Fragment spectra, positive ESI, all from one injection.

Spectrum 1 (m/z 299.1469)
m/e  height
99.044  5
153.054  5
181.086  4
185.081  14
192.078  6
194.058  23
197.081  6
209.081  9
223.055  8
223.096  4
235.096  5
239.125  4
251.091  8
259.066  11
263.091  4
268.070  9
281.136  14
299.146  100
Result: Precursor loses H2O to 281.136, C2H4O2 to 239.125. Formula: undetermined. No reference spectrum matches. tR 1.8 min.

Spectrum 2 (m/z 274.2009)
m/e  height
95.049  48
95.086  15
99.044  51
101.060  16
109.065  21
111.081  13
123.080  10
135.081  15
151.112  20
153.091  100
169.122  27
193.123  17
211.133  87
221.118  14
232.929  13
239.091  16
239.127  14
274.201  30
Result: The ion is C14H28NO4+. A better scan would help confirm this. (p = 0.95). tR 1.8 min.
Assigned peaks: 274.201 C14H28NO4+ precursor; 211.133 C12H19O3+; 193.123 C12H17O2+; 169.122 C10H17O2+; 135.081 C9H11O+; 111.081 C7H11O+; 109.065 C7H9O+; 101.060 C5H9O2+; 99.044 C5H7O2+; 95.086 C7H11+; 95.049 C6H7O+

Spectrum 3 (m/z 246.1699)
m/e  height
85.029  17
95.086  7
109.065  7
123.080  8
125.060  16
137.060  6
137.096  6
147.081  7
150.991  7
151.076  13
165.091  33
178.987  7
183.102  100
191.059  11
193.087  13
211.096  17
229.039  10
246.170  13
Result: Ion formula probably C12H24NO4+. (p = 0.88). tR 1.4 min.
Assigned peaks: 246.170 C12H24NO4+ precursor; 183.102 C10H15O3+; 165.091 C10H13O2+; 151.076 C9H11O2+; 147.081 C10H11O+; 137.096 C9H13O+; 125.060 C7H9O2+; 109.065 C7H9O+; 95.086 C7H11+; 85.029 C4H5O2+

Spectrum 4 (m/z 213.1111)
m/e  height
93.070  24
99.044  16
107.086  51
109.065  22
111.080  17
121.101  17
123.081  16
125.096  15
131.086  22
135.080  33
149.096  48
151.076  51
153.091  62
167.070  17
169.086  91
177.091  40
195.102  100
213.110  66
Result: Precursor loses H2O to 195.102, 2 H2O to 177.091, C2H4O2 to 153.091, CH2O2 + H2O to 149.096. Ranked ion formulas (unconfirmed): C11H17O4+ (97% of fragment height). If C11H17O4+: assigned ions: 195.102 C11H15O3+, 177.091 C11H13O2+, 169.086 C9H13O3+, 167.070 C9H11O3+, 153.091 C9H13O2+, 151.076 C9H11O2+, 149.096 C10H13O+, 135.080 C9H11O+, 131.086 C10H11+, 111.080 C7H11O+, 109.065 C7H9O+, 107.086 C8H11+, 99.044 C5H7O2+, 93.070 C7H9+. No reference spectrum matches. tR 1.4 min.

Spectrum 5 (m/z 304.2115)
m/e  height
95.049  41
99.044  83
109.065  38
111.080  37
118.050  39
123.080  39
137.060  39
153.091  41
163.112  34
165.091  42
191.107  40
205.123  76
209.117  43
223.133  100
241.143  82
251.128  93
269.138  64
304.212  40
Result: Tentatively the lipid CAR 8:0;O (C15H29NO5, [M+H]+). A better scan would help confirm this. (p = 0.67). tR 1.9 min.
Assigned peaks: 304.212 C15H30NO5+ precursor; 241.143 C13H21O4+; 223.133 C13H19O3+; 209.117 C12H17O3+; 205.123 C13H17O2+; 191.107 C12H15O2+; 165.091 C10H13O2+; 163.112 C11H15O+; 153.091 C9H13O2+; 137.060 C8H9O2+; 118.050 C4H8NO3+; 111.080 C7H11O+; 109.065 C7H9O+; 99.044 C5H7O2+; 95.049 C6H7O+

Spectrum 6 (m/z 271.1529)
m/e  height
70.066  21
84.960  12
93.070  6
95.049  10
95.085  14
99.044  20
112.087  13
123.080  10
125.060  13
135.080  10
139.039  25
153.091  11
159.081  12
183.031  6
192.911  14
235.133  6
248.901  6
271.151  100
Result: By mass alone: 139.039 C7H7O3+, 112.087 C5H10N3+, 95.085 C7H11+, 93.070 C7H9+, 70.066 C4H8N+. Often a marker: 70.066 (proline immonium); isomers are possible. Formula: undetermined. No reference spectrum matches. tR 1.5 min.

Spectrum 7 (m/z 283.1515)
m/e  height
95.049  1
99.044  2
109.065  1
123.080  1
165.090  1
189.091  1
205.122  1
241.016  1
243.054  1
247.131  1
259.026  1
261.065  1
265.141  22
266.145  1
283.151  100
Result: Likely formula C13H24O5 ([M+Na]+, ion C13H24NaO5+). (p = 0.81). tR 2.0 min.
Assigned peaks: 283.151 C13H24NaO5+ precursor; 265.141 C13H22NaO4+; 99.044 C5H7O2+

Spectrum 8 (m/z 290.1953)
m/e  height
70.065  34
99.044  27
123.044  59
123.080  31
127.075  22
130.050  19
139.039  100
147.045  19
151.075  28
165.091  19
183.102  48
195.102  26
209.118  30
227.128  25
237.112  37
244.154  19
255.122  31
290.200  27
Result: Ion formula probably C14H28NO5+. A better scan would help confirm this. (p = 0.72). tR 2.0 min.
Assigned peaks: 290.200 C14H28NO5+ precursor; 244.154 C12H22NO4+; 227.128 C12H19O4+; 209.118 C12H17O3+; 195.102 C11H15O3+; 151.075 C9H11O2+; 147.045 C9H7O2+; 139.039 C7H7O3+; 130.050 C5H8NO3+; 127.075 C7H11O2+; 123.044 C7H7O2+; 99.044 C5H7O2+; 70.065 C4H8N+

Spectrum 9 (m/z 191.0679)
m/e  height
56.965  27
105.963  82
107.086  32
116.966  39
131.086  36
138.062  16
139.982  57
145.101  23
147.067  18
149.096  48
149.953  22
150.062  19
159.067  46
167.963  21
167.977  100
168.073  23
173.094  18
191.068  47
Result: Ion formula probably C9H12NaO3+. A better scan would help confirm this. Some main peaks are unassigned, so the spectrum may be mixed. tR 1.7 min.

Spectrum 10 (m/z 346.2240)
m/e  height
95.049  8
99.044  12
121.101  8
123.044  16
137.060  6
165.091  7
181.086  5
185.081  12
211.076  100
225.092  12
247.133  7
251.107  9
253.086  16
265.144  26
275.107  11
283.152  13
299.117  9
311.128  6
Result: By mass alone: 99.044 C5H7O2+. Formula: undetermined. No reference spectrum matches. tR 1.9 min.

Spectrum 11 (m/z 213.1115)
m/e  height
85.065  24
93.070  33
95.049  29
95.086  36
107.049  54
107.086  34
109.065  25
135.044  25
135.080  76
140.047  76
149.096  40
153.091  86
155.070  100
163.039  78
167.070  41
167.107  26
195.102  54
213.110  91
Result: Precursor loses H2O to 195.102, C2H6O to 167.070, C2H4O2 to 153.091, CH2O2 + H2O to 149.096. By mass alone: 155.070 C8H11O3+, 107.086 C8H11+, 107.049 C7H7O+, 95.086 C7H11+, 95.049 C6H7O+, 93.070 C7H9+, 85.065 C5H9O+. Formula: undetermined. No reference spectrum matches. tR 1.6 min.

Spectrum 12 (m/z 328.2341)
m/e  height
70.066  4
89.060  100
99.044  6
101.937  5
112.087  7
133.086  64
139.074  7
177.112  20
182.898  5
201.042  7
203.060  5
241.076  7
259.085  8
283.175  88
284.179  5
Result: Tentatively CCOCCOCCOCCOCCOCCOCCO (C14H30O7, [M+NH4]+). Likely class: Organooxygen compounds. (p = 0.61). tR 1.4 min.
Assigned peaks: 283.175 C12H27O7+; 177.112 C8H17O4+; 99.044 C5H7O2+; 89.060 C4H9O2+
Candidates for C14H30O7 [M+NH4]+, with the chance of each: 0.61 CCOCCOCCOCCOCCOCCOCCO; 0.39 something else

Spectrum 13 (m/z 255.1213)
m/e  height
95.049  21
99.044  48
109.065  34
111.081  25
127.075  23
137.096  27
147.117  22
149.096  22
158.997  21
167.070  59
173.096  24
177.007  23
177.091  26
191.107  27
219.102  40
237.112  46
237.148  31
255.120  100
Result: Precursor loses H2O to 237.112, CH2O2 + H2O to 191.107. By mass alone: 149.096 C10H13O+, 147.117 C11H15+, 127.075 C7H11O2+, 111.081 C7H11O+, 109.065 C7H9O+, 99.044 C5H7O2+. Formula: undetermined. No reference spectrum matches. tR 1.9 min.

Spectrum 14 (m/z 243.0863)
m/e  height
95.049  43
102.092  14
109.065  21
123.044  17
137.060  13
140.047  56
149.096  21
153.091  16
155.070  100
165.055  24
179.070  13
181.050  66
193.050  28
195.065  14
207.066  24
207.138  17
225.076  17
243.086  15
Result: Tentatively 2,3-dihydroxy-1-(4-hydroxy-3,5-dimethoxyphenyl)propan-1-one, COc1cc(C(=O)C(O)CO)cc(OC)c1O (C11H14O6, [M+H]+). (p = 0.60). tR 1.4 min.
Assigned peaks: 243.086 C11H15O6+ precursor; 225.076 C11H13O5+; 207.066 C11H11O4+; 195.065 C10H11O4+; 193.050 C10H9O4+; 181.050 C9H9O4+; 179.070 C10H11O3+; 165.055 C9H9O3+; 155.070 C8H11O3+; 153.091 C9H13O2+; 140.047 C7H8O3+•; 137.060 C8H9O2+; 123.044 C7H7O2+; 109.065 C7H9O+; 95.049 C6H7O+
Candidates for C11H14O6 [M+H]+, with the chance of each: 0.60 2,3-dihydroxy-1-(4-hydroxy-3,5-dimethoxyphenyl)propan-1-one, COc1cc(C(=O)C(O)CO)cc(OC)c1O; 0.03 methyl 2-hydroxy-2-(4-hydroxy-3,5-dimethoxyphenyl)acetate, COC(=O)C(O)c1cc(OC)c(O)c(OC)c1; 0.37 something else

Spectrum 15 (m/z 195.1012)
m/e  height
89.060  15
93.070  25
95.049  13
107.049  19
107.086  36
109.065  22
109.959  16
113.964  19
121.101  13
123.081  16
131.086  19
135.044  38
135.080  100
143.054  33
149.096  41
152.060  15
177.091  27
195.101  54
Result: Likely formula C11H14O3 ([M+H]+, ion C11H15O3+). (p = 0.79). tR 1.7 min.
Assigned peaks: 195.101 C11H15O3+ precursor; 177.091 C11H13O2+; 149.096 C10H13O+; 135.080 C9H11O+; 135.044 C8H7O2+; 131.086 C10H11+; 109.065 C7H9O+; 107.086 C8H11+; 107.049 C7H7O+; 95.049 C6H7O+; 93.070 C7H9+

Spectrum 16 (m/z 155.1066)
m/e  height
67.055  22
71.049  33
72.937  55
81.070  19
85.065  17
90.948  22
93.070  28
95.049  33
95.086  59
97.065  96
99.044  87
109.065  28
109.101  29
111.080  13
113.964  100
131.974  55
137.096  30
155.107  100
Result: The ion is C9H15O2+. May be an in-source fragment. (p = 1.00). tR 1.5 min.
Assigned peaks: 155.107 C9H15O2+ precursor; 137.096 C9H13O+; 111.080 C7H11O+; 109.101 C8H13+; 109.065 C7H9O+; 99.044 C5H7O2+; 97.065 C6H9O+; 95.086 C7H11+; 95.049 C6H7O+; 93.070 C7H9+; 85.065 C5H9O+; 81.070 C6H9+; 71.049 C4H7O+; 67.055 C5H7+

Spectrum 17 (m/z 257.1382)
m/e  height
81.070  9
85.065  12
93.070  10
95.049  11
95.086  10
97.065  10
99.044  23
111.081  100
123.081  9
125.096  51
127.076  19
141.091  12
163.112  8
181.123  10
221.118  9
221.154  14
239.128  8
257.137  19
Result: Ion formula probably C13H21O5+. A better scan would help confirm this. (p = 0.78). tR 2.2 min.
Assigned peaks: 257.137 C13H21O5+ precursor; 239.128 C13H19O4+; 221.118 C13H17O3+; 181.123 C11H17O2+; 163.112 C11H15O+; 141.091 C8H13O2+; 127.076 C7H11O2+; 111.081 C7H11O+; 99.044 C5H7O2+; 97.065 C6H9O+; 95.086 C7H11+; 95.049 C6H7O+; 93.070 C7H9+; 85.065 C5H9O+; 81.070 C6H9+

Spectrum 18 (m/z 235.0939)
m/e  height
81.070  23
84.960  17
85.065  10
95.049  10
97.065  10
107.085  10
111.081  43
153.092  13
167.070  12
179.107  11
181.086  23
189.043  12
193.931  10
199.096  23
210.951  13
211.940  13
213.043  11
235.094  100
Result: By mass alone: 111.081 C7H11O+, 107.085 C8H11+, 97.065 C6H9O+, 85.065 C5H9O+, 81.070 C6H9+. Formula: undetermined. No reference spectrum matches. tR 1.4 min.

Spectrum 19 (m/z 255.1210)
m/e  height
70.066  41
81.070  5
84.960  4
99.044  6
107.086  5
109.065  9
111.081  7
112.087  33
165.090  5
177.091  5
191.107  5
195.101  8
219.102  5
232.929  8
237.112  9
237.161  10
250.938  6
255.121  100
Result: Precursor loses C2H4O2 to 195.101. By mass alone: 111.081 C7H11O+, 107.086 C8H11+, 81.070 C6H9+, 70.066 C4H8N+. Often a marker: 70.066 (proline immonium); isomers are possible. Formula: undetermined. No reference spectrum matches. tR 1.6 min.

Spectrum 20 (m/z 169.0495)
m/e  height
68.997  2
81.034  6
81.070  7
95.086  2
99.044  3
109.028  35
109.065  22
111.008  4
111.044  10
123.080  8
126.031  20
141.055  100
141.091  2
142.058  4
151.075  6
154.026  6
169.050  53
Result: Likely formula C8H8O4 ([M+H]+, ion C8H9O4+). (p = 0.82). tR 1.7 min.
Assigned peaks: 169.050 C8H9O4+ precursor; 141.055 C7H9O3+; 126.031 C6H6O3+•; 111.044 C6H7O2+; 111.008 C5H3O3+; 109.028 C6H5O2+; 81.070 C6H9+; 81.034 C5H5O+
Candidates for C8H8O4 [M+H]+, with the chance of each: 0.30 2,6-Dimethoxyquinone, COC1=CC(=O)C=C(OC)C1=O; 0.17 2,5-Dimethoxy-1,4-benzoquinone, COC1=CC(=O)C(OC)=CC1=O; 0.09 4,5-dimethoxycyclohexa-3,5-diene-1,2-dione, COC1=CC(=O)C(=O)C=C1OC; 0.05 3,5-dimethoxycyclohexa-3,5-diene-1,2-dione, COC1=CC(=O)C(=O)C(OC)=C1; 0.39 something else

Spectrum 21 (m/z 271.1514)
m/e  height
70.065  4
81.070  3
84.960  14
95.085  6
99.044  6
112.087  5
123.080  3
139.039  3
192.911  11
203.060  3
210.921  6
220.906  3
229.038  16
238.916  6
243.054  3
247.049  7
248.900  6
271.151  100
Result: By mass alone: 112.087 C5H10N3+, 95.085 C7H11+, 81.070 C6H9+, 70.065 C4H8N+. Often a marker: 70.065 (proline immonium); isomers are possible. Formula: undetermined. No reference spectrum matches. tR 1.3 min.

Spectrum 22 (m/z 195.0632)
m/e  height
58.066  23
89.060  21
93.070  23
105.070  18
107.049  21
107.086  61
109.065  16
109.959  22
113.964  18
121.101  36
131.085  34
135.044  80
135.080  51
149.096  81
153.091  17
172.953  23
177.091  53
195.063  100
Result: Ion formula probably C8H12NaO4+. A better scan would help confirm this. tR 1.3 min.

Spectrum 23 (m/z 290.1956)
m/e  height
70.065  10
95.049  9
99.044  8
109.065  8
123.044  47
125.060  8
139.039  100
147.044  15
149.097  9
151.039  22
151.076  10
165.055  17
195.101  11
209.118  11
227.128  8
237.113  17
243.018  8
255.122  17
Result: Likely formula C14H27NO5 ([M+H]+, ion C14H28NO5+). A better scan would help confirm this. (p = 0.72). tR 1.8 min.
Assigned peaks: 227.128 C12H19O4+; 209.118 C12H17O3+; 195.101 C11H15O3+; 151.076 C9H11O2+; 151.039 C8H7O3+; 149.097 C10H13O+; 147.044 C9H7O2+; 139.039 C7H7O3+; 125.060 C7H9O2+; 123.044 C7H7O2+; 109.065 C7H9O+; 99.044 C5H7O2+; 95.049 C6H7O+; 70.065 C4H8N+

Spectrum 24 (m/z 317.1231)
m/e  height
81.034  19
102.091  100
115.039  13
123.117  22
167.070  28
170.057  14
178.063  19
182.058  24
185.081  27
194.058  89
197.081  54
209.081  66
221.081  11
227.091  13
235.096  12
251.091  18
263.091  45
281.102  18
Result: Likely formula C14H20O8 ([M+H]+, ion C14H21O8+). (p = 0.95). tR 1.7 min.
Assigned peaks: 281.102 C14H17O6+; 263.091 C14H15O5+; 251.091 C13H15O5+; 235.096 C13H15O4+; 227.091 C11H15O5+; 221.081 C12H13O4+; 209.081 C11H13O4+; 197.081 C10H13O4+; 194.058 C10H10O4+•; 185.081 C9H13O4+; 182.058 C9H10O4+•; 178.063 C10H10O3+•; 170.057 C8H10O4+•; 167.070 C9H11O3+; 123.117 C9H15+; 115.039 C5H7O3+; 81.034 C5H5O+

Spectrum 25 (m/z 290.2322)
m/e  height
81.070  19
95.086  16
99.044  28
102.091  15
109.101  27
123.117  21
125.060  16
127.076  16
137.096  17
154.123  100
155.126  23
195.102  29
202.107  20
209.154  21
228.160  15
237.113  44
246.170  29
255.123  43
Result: Ion formula probably C15H32NO4+. (p = 0.56). tR 2.2 min.
Assigned peaks: 246.170 C12H24NO4+; 228.160 C12H22NO3+; 209.154 C13H21O2+; 154.123 C9H16NO+; 137.096 C9H13O+; 127.076 C7H11O2+; 125.060 C7H9O2+; 123.117 C9H15+; 109.101 C8H13+; 99.044 C5H7O2+; 95.086 C7H11+; 81.070 C6H9+

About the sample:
Organism or sample type: Homo sapiens
MS platform: Q Exactive
Material: nasal cavity
Extract: ethanol-water (9:1)
Clinical group: healthy
Method: C18 positive ESI, Q Exactive
Data set: Amerindians UrbanizationGradient
Accession: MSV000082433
